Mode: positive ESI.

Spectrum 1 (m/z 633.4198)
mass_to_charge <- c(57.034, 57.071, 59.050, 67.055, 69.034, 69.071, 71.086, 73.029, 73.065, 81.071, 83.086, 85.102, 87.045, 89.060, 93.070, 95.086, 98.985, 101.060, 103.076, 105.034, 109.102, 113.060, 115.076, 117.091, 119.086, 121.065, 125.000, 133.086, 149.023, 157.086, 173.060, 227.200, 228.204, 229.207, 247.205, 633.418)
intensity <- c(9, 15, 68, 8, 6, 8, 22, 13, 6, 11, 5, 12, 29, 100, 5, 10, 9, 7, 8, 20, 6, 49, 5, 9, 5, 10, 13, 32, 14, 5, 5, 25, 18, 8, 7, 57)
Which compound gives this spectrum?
Ion formula probably C31H62NaO11+. Another ion of the same compound would help confirm this. Estimated probability 0.62. RT = 1808 s.
Assigned peaks: m/z 57.034 C3H5O+; m/z 57.071 C4H9+; m/z 59.050 C3H7O+; m/z 67.055 C5H7+; m/z 69.034 C4H5O+; m/z 69.071 C5H9+; m/z 71.086 C5H11+; m/z 73.029 C3H5O2+; m/z 73.065 C4H9O+; m/z 81.071 C6H9+; m/z 83.086 C6H11+; m/z 85.102 C6H13+; m/z 87.045 C4H7O2+; m/z 89.060 C4H9O2+; m/z 93.070 C7H9+; m/z 95.086 C7H11+; m/z 101.060 C5H9O2+; m/z 103.076 C5H11O2+; m/z 105.034 C7H5O+; m/z 109.102 C8H13+; m/z 113.060 C6H9O2+; m/z 115.076 C6H11O2+; m/z 117.091 C6H13O2+; m/z 119.086 C9H11+; m/z 121.065 C8H9O+; m/z 227.200 C14H27O2+; m/z 633.418 precursor

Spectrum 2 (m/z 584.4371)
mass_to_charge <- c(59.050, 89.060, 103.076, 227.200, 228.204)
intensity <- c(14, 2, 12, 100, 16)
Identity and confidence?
[M+NH4]+ of C29H58O10; probably CCCCCCCCCCCC(=O)OCCOCCOCCOCCOCCOCCOCCOCCOC or a near isomer. Likely class: Fatty Acyls. Estimated probability 0.73. RT = 1804 s.
Assigned peaks: m/z 59.050 C3H7O+; m/z 103.076 C5H11O2+; m/z 227.200 C14H27O2+
Possible structures for C29H58O10 [M+NH4]+ (probability): CCCCCCCCCCCC(=O)OCCOCCOCCOCCOCCOCCOCCOCCOC: 0.73; other: 0.27

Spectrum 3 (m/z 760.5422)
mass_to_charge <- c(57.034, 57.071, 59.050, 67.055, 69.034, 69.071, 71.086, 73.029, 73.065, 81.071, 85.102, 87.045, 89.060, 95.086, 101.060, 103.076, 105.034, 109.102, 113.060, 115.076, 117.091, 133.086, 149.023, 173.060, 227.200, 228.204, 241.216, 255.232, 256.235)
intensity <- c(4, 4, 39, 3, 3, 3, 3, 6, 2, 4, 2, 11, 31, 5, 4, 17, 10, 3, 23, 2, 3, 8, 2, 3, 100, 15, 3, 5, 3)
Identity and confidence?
Tentatively CCCCCCCCCCCC(=O)OCCOCCOCCOCCOCCOCCOCCOCCOCCOCCOCCOCCOC or a related isomer (C37H74O14, [M+NH4]+). Estimated probability 0.51. RT = 1803 s.
Assigned peaks: m/z 57.071 C4H9+; m/z 59.050 C3H7O+; m/z 73.029 C3H5O2+; m/z 81.071 C6H9+; m/z 87.045 C4H7O2+; m/z 89.060 C4H9O2+; m/z 95.086 C7H11+; m/z 103.076 C5H11O2+; m/z 105.034 C7H5O+; m/z 113.060 C6H9O2+; m/z 227.200 C14H27O2+; m/z 255.232 C16H31O2+
Possible structures for C37H74O14 [M+NH4]+ (probability): CCCCCCCCCCCC(=O)OCCOCCOCCOCCOCCOCCOCCOCCOCCOCCOCCOCCOC: 0.33; other: 0.67

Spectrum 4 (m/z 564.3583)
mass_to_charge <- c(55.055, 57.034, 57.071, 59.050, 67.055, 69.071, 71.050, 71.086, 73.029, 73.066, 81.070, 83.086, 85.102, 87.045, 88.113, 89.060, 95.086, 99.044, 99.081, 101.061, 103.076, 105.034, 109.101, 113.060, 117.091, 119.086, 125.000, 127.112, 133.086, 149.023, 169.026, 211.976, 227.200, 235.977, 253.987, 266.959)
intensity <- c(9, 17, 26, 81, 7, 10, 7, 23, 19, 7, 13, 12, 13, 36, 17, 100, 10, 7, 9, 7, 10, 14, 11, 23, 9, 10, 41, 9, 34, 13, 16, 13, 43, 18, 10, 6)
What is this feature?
C24H55NO11P+; most likely C24H51O11P as [M+NH4]+. No structure assigned. Estimated probability 0.80. RT = 1805 s.
Assigned peaks: m/z 55.055 C4H7+; m/z 57.034 C3H5O+; m/z 57.071 C4H9+; m/z 59.050 C3H7O+; m/z 67.055 C5H7+; m/z 69.071 C5H9+; m/z 71.050 C4H7O+; m/z 71.086 C5H11+; m/z 73.029 C3H5O2+; m/z 73.066 C4H9O+; m/z 81.070 C6H9+; m/z 83.086 C6H11+; m/z 85.102 C6H13+; m/z 87.045 C4H7O2+; m/z 89.060 C4H9O2+; m/z 95.086 C7H11+; m/z 99.044 C5H7O2+; m/z 99.081 C6H11O+; m/z 101.061 C5H9O2+; m/z 103.076 C5H11O2+; m/z 105.034 C7H5O+; m/z 109.101 C8H13+; m/z 113.060 C6H9O2+; m/z 117.091 C6H13O2+; m/z 119.086 C9H11+; m/z 125.000 C2H6O4P+; m/z 127.112 C8H15O+; m/z 169.026 C4H10O5P+; m/z 227.200 C14H27O2+
Possible structures for C24H51O11P [M+NH4]+ (probability): CCCCCCCCCCOCCOCCOCCOCCOCCOCCOCCOP(=O)(O)O (in silico): 0.17; other: 0.83

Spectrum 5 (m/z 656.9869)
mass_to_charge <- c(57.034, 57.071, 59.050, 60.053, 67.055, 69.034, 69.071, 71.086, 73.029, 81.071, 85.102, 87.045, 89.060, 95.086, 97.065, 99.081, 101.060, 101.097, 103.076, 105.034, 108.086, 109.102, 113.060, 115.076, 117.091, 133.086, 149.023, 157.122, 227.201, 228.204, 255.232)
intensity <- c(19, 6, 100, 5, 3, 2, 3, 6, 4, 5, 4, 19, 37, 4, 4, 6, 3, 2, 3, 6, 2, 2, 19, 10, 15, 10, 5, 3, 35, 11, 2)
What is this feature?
Fragments with one fitting formula: 89.060 C4H9O2+, 87.045 C4H7O2+, 81.071 C6H9+, 71.086 C5H11+, 59.050 C3H7O+, 57.071 C4H9+, 57.034 C3H5O+. Possible markers: 89.060 (polyethylene glycol unit). No confident formula. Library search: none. RT = 1804 s

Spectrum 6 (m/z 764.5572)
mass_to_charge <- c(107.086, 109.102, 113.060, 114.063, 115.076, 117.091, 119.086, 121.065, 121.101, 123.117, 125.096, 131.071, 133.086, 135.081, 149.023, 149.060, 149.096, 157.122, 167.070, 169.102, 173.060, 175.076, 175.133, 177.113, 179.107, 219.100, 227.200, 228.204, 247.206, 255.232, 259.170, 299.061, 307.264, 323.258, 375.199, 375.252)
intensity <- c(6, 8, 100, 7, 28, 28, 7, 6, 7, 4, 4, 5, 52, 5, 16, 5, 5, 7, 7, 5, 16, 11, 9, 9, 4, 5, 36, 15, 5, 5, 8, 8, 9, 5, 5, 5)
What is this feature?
Ion formula probably C44H79NO7P+. Estimated probability 0.51. RT = 1810 s.
Assigned peaks: m/z 107.086 C8H11+; m/z 109.102 C8H13+; m/z 113.060 C6H9O2+; m/z 115.076 C6H11O2+; m/z 117.091 C6H13O2+; m/z 119.086 C9H11+; m/z 121.065 C8H9O+; m/z 121.101 C9H13+; m/z 123.117 C9H15+; m/z 125.096 C8H13O+; m/z 131.071 C6H11O3+; m/z 135.081 C9H11O+; m/z 149.060 C9H9O2+; m/z 149.096 C10H13O+; m/z 157.122 C9H17O2+; m/z 167.070 C9H11O3+; m/z 169.102 C13H13+; m/z 175.076 C11H11O2+; m/z 175.133 C9H19O3+; m/z 179.107 C11H15O2+; m/z 219.100 C13H15O3+; m/z 227.200 C14H27O2+; m/z 247.206 C17H27O+; m/z 255.232 C16H31O2+; m/z 259.170 C17H23O2+; m/z 307.264 C20H35O2+; m/z 323.258 C20H35O3+; m/z 375.199 C25H27O3+; m/z 375.252 C23H35O4+

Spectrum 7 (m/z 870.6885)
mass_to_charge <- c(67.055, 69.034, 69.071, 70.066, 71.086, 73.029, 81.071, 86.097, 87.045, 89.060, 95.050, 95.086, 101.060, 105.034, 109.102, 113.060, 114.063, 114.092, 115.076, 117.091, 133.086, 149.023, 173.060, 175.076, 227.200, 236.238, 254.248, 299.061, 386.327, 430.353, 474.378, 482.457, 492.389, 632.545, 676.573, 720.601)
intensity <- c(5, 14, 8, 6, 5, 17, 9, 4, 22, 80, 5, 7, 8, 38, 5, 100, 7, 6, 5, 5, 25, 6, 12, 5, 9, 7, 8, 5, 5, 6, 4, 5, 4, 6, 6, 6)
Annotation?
Fragments with one fitting formula: 89.060 C4H9O2+, 87.045 C4H7O2+, 81.071 C6H9+, 73.029 C3H5O2+, 70.066 C4H8N+, 69.071 C5H9+, 67.055 C5H7+. Possible markers: 89.060 (polyethylene glycol unit). No confident formula. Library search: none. RT = 1809 s

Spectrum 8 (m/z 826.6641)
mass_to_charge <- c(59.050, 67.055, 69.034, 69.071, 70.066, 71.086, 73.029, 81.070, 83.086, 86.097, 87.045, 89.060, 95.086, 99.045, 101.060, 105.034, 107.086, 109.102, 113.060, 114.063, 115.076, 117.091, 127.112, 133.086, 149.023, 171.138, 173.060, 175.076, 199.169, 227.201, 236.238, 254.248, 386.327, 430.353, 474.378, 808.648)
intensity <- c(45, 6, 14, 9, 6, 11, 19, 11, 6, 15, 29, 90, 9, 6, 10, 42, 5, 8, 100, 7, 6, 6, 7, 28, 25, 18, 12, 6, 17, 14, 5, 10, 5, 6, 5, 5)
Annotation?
Fragments with one fitting formula: 89.060 C4H9O2+, 87.045 C4H7O2+, 86.097 C5H12N+, 83.086 C6H11+, 73.029 C3H5O2+, 71.086 C5H11+, 70.066 C4H8N+, 69.071 C5H9+, 67.055 C5H7+, 59.050 C3H7O+. Possible markers: 89.060 (polyethylene glycol unit), 86.097 (leucine or isoleucine immonium). No confident formula. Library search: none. RT = 1810 s

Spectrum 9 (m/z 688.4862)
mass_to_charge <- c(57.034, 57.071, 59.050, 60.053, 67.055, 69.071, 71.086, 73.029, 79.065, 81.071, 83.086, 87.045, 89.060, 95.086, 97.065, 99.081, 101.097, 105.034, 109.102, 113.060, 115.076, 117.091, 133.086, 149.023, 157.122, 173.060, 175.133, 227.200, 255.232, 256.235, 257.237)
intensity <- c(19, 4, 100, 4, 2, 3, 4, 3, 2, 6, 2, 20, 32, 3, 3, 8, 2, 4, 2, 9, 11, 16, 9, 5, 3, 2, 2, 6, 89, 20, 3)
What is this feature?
Fragments with one fitting formula: 89.060 C4H9O2+, 87.045 C4H7O2+, 81.071 C6H9+, 59.050 C3H7O+, 57.034 C3H5O+. Possible markers: 89.060 (polyethylene glycol unit). Ranked ion formulas (unconfirmed): C37H71NO8P+ (97% of fragment height). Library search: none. RT = 1802 s

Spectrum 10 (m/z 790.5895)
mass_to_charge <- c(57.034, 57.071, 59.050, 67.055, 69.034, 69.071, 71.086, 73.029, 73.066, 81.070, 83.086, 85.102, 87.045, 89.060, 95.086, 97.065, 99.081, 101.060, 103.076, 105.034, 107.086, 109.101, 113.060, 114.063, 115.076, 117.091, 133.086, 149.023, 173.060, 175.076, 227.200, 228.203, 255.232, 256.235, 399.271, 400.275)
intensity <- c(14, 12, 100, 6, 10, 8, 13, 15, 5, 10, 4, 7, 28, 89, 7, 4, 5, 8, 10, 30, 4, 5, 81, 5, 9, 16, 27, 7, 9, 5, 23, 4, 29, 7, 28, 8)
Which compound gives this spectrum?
Ion formula probably C39H84NO14+. The call may need more than this one scan. Estimated probability 0.60. RT = 1802 s.
Assigned peaks: m/z 57.034 C3H5O+; m/z 57.071 C4H9+; m/z 59.050 C3H7O+; m/z 67.055 C5H7+; m/z 69.034 C4H5O+; m/z 69.071 C5H9+; m/z 71.086 C5H11+; m/z 73.029 C3H5O2+; m/z 73.066 C4H9O+; m/z 81.070 C6H9+; m/z 85.102 C6H13+; m/z 87.045 C4H7O2+; m/z 89.060 C4H9O2+; m/z 95.086 C7H11+; m/z 97.065 C6H9O+; m/z 99.081 C6H11O+; m/z 101.060 C5H9O2+; m/z 103.076 C5H11O2+; m/z 105.034 C7H5O+; m/z 107.086 C8H11+; m/z 109.101 C8H13+; m/z 113.060 C6H9O2+; m/z 115.076 C6H11O2+; m/z 117.091 C6H13O2+; m/z 175.076 C11H11O2+; m/z 227.200 C14H27O2+; m/z 255.232 C16H31O2+; m/z 399.271 C29H35O+
Possible structures for C39H80O14 [M+NH4]+ (probability): CCCCCCCCCCCCCOCCOCCOCCOCCOCCOCCOCCOCCOCCOCCOCCOCCOCCO: 0.14; CC(C)CCCCCCCCCCOCCOCCOCCOCCOCCOCCOCCOCCOCCOCCOCCOCCOCCO: 0.03; other: 0.83

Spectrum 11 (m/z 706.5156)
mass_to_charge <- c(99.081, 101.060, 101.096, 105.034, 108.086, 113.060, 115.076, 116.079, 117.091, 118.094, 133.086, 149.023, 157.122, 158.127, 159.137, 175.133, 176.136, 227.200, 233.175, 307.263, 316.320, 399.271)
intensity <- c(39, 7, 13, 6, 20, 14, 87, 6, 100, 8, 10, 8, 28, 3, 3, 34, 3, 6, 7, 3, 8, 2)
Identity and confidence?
Ranked ion formulas (unconfirmed): C41H73NO6P+ (85% of fragment height). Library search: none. RT = 1806 s

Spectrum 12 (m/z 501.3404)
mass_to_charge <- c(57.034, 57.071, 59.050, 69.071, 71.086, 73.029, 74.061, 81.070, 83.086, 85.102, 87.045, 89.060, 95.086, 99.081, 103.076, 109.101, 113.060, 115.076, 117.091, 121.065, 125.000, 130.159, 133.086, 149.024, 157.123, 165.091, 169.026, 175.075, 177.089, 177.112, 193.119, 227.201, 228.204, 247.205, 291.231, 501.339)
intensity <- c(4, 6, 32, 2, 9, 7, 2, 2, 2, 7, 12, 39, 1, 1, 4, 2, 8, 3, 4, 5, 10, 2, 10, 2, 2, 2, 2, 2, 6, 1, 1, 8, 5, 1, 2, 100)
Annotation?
Fragments with one fitting formula: 130.159 C8H20N+, 89.060 C4H9O2+, 87.045 C4H7O2+, 85.102 C6H13+, 73.029 C3H5O2+, 71.086 C5H11+, 69.071 C5H9+, 59.050 C3H7O+, 57.071 C4H9+, 57.034 C3H5O+. Possible markers: 89.060 (polyethylene glycol unit). No confident formula. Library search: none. RT = 1804 s

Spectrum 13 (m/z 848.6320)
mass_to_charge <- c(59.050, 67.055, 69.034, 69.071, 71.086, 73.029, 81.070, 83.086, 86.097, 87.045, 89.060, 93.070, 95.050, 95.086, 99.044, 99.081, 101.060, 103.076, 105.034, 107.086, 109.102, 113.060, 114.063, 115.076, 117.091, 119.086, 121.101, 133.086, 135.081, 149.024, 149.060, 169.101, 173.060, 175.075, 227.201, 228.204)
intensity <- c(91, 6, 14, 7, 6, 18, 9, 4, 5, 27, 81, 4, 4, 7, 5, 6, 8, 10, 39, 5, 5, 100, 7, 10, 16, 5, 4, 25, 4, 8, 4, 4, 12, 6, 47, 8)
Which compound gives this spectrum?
Fragments with one fitting formula: 89.060 C4H9O2+, 87.045 C4H7O2+, 81.070 C6H9+, 73.029 C3H5O2+, 71.086 C5H11+, 69.071 C5H9+, 67.055 C5H7+, 59.050 C3H7O+. Possible markers: 89.060 (polyethylene glycol unit). No confident formula. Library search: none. RT = 1809 s

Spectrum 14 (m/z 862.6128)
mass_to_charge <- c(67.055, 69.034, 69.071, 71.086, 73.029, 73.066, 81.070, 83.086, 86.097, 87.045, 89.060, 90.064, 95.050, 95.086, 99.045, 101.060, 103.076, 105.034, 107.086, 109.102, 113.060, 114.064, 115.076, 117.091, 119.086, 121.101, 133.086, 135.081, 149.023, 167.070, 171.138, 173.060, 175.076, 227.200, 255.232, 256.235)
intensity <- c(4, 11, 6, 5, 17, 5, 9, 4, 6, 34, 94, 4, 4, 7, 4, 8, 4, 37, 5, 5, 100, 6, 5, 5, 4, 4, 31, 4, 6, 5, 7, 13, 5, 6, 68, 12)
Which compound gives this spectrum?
Fragments with one fitting formula: 89.060 C4H9O2+, 87.045 C4H7O2+, 86.097 C5H12N+, 81.070 C6H9+, 73.029 C3H5O2+, 71.086 C5H11+, 69.071 C5H9+. Possible markers: 89.060 (polyethylene glycol unit). No confident formula. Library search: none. RT = 1810 s

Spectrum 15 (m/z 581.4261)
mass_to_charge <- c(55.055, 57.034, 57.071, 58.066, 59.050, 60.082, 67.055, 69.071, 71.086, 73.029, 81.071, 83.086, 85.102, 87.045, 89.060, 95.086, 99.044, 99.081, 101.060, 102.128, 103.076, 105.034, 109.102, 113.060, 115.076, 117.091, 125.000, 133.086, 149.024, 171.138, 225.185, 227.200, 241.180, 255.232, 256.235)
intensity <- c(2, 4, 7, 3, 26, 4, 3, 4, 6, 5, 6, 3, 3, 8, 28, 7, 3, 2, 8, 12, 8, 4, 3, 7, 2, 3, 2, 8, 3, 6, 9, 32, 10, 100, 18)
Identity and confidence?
Fragments with one fitting formula: 102.128 C6H16N+, 89.060 C4H9O2+, 87.045 C4H7O2+, 81.071 C6H9+, 71.086 C5H11+, 59.050 C3H7O+, 57.071 C4H9+. Possible markers: 89.060 (polyethylene glycol unit). Ranked ion formulas (unconfirmed): C31H57N4O6+ (94% of fragment height). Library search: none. RT = 1805 s

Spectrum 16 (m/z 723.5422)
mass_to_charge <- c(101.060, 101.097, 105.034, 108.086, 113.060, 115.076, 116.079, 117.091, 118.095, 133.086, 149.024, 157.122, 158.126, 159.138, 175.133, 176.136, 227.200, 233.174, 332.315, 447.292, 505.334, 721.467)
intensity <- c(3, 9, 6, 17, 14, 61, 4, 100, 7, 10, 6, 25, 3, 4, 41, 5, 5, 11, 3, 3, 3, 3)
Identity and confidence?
Ranked ion formulas (unconfirmed): C42H75O9+ (79% of fragment height). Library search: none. RT = 1808 s

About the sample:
Organism or sample type: Theonella swinhoei
MS platform: Q Exactive
Strain: yellow chemotype
Project: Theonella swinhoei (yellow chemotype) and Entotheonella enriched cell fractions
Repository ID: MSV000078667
